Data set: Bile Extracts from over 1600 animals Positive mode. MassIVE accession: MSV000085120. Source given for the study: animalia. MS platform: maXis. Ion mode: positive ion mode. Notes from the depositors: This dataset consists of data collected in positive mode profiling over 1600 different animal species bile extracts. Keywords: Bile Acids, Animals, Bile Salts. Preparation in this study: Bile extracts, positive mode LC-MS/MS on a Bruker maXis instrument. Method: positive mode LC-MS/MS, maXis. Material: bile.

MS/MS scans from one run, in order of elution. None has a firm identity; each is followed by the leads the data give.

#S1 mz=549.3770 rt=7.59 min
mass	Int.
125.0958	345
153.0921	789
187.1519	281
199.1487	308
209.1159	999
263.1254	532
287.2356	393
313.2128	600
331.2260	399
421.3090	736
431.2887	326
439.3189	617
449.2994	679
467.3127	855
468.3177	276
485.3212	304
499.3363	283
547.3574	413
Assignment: Low-mass fragments fit 153.0921 C9H13O2+. No confident formula. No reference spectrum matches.

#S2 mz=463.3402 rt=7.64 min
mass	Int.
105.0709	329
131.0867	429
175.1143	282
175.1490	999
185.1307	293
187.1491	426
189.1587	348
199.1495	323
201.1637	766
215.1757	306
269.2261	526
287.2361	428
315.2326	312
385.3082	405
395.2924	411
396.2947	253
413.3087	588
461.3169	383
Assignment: Low-mass fragments fit 131.0867 C10H11+, 105.0709 C8H9+. No confident formula. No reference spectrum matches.

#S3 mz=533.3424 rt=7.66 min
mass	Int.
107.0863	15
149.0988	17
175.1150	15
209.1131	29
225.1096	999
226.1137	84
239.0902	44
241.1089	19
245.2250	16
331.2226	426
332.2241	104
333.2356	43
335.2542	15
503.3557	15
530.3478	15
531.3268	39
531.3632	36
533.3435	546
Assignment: C29H50NaO7+; most likely C29H50O7 as [M+Na]+. No structure assigned. This scan alone may not settle the call. Confidence 0.72.
Peaks:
m/z 225.1096 C10H18NaO4+
m/z 331.2226 C19H32NaO3+
m/z 533.3435 C29H50NaO7+ precursor

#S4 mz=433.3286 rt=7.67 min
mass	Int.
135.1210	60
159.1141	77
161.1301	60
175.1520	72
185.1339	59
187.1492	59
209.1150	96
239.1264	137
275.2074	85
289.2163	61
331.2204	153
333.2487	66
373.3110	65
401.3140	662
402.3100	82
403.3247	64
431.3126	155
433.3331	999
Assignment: Tentative composition C27H45O4+.

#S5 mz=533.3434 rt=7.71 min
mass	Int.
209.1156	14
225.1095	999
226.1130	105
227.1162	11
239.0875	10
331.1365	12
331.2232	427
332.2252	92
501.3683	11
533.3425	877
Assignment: C29H50NaO7+; most likely C29H50O7 as [M+Na]+. No structure assigned. Confidence 0.78.
Peaks:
m/z 225.1095 C10H18NaO4+
m/z 331.2232 C19H32NaO3+
m/z 533.3425 C29H50NaO7+ precursor

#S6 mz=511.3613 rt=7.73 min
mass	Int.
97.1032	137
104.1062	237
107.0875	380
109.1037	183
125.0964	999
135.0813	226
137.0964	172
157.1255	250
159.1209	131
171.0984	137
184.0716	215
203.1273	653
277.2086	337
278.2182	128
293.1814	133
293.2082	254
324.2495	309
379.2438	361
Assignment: Tentative composition C29H51O7+. This ion alone may not settle the call. Some main peaks are unassigned, so the spectrum may be mixed.

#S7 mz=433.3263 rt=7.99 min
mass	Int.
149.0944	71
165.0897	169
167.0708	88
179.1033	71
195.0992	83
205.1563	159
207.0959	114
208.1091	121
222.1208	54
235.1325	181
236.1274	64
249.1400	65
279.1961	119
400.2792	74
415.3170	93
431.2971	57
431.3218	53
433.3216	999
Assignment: Losses from the precursor: H2O to 415.3170. No confident formula. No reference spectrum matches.

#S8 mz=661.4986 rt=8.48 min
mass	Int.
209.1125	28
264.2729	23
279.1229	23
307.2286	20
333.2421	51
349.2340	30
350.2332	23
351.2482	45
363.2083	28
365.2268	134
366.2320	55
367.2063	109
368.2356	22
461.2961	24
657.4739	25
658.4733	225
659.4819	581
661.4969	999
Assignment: Formula candidates: C35H69N2O9+ (score 0.14, explains 82%). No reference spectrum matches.

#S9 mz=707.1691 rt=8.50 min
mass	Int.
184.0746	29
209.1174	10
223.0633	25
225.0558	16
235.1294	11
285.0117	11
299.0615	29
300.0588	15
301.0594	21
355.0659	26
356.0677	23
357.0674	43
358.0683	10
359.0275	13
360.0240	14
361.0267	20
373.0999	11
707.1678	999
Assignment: Reads as siloxane background ion. This scan alone may not settle the call. Confidence 0.93.

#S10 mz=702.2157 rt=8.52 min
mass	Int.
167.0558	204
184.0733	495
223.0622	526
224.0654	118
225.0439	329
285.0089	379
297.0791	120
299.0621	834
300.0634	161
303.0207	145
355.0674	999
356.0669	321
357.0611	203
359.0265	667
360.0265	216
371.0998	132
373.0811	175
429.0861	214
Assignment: Reads as siloxane background ion. Confidence 0.95.

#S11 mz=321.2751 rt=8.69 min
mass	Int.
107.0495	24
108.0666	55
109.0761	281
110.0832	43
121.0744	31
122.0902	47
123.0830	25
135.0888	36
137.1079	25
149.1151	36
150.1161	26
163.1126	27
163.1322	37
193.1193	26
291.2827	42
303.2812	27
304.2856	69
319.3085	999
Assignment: The ion is C19H38NaO2+. This ion alone may not settle the call. Some main peaks are unassigned, so the spectrum may be mixed.

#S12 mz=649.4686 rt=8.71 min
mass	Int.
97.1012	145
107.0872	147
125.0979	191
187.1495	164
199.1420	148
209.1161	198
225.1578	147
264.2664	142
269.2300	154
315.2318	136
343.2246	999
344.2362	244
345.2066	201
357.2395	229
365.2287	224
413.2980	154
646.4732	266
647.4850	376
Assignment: Low-mass fragments fit 97.1012 C7H13+. No confident formula. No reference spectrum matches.

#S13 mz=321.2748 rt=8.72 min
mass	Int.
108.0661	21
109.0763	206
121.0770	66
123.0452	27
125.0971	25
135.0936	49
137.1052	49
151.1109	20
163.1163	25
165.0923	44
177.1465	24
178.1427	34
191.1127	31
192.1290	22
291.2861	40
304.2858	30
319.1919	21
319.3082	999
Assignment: Tentative composition C19H38NaO2+. This ion alone may not settle the call. Some main peaks are unassigned, so the spectrum may be mixed.

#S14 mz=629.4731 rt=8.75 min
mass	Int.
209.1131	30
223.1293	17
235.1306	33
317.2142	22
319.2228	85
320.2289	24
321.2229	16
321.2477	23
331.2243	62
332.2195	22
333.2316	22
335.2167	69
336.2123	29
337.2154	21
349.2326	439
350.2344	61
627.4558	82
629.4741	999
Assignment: Tentative composition C37H66NaO6+. This ion alone may not settle the call.

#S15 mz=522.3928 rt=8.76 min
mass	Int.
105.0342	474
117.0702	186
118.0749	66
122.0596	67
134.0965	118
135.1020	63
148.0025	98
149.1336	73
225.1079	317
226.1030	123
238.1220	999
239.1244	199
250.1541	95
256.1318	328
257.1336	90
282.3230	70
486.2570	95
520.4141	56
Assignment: C34H52NO3+; most likely C34H51NO3 as [M+H]+. No structure assigned. Likely class: Benzene and substituted derivatives. Confidence 0.87.
Peaks:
m/z 105.0342 C7H5O+
m/z 117.0702 C9H9+
m/z 122.0596 C7H8NO+
m/z 134.0965 C9H12N+
m/z 135.1020 C6H15O3+
m/z 149.1336 C11H17+
m/z 238.1220 C16H16NO+
m/z 256.1318 C16H18NO2+
Candidates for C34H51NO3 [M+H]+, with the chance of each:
CCCCCCCCCCCCCCCCCC(=O)OCC(Cc1ccccc1)NC(=O)c1ccccc1 (in silico) (21%)
none of these (79%)

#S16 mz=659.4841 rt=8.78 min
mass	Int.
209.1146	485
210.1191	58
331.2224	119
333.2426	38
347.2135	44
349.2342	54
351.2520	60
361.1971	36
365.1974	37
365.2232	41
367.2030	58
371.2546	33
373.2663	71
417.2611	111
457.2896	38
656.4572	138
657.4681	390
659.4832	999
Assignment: Tentative composition C38H68NaO7+.

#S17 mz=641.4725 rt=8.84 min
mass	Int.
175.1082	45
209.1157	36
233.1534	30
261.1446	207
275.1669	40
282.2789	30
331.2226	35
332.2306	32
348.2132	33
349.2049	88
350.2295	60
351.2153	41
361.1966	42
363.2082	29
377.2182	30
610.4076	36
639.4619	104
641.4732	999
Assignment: Formula candidates: C35H65N2O8+ (score 0.09, explains 83%). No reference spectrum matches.

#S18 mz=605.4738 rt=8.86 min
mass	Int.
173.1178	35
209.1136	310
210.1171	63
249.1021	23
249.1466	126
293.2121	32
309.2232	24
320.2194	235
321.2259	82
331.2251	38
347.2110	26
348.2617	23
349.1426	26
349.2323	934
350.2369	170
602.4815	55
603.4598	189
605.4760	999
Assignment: Tentative composition C35H66NaO6+.

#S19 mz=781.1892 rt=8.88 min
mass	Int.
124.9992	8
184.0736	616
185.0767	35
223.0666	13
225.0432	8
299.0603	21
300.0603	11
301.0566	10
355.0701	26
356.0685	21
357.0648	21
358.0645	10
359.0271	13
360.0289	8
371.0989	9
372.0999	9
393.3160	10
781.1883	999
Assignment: Reads as siloxane background ion. This scan alone may not settle the call. Confidence 0.93.

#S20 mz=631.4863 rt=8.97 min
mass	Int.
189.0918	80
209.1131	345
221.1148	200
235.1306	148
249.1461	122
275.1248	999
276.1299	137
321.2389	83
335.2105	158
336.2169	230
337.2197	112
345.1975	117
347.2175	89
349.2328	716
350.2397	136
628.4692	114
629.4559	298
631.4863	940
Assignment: Formula candidates: C34H67N2O8+ (score 0.21, explains 82%). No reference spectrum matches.

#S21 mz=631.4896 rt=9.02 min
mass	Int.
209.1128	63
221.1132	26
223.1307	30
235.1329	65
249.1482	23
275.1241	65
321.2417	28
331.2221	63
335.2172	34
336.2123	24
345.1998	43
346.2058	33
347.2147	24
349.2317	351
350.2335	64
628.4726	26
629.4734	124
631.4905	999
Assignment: Tentative composition C39H67O6+. This scan alone may not settle the call.

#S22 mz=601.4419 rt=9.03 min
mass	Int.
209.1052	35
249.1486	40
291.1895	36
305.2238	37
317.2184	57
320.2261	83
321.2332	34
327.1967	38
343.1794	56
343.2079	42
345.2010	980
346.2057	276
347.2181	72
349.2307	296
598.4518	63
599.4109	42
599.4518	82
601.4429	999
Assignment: Tentative composition C35H62NaO6+.

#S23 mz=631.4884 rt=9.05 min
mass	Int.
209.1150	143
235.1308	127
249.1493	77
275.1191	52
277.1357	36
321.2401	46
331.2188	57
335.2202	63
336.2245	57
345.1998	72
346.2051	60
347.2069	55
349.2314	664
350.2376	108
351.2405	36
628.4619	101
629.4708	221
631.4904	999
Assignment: Tentative composition C39H67O6+. This scan alone may not settle the call. Some main peaks are unassigned, so the spectrum may be mixed.

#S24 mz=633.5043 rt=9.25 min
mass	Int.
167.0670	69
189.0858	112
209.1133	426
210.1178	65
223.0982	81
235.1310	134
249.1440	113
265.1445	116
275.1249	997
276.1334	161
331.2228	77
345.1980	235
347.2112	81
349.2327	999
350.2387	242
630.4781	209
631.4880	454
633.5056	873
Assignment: The ion is C37H70NaO6+. This scan alone may not settle the call.

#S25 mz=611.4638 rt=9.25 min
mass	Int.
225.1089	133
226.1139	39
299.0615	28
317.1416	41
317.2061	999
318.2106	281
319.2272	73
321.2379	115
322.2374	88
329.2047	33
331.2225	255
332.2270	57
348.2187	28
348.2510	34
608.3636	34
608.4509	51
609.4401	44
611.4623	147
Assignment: Tentative composition C37H64NaO5+. This scan alone may not settle the call.
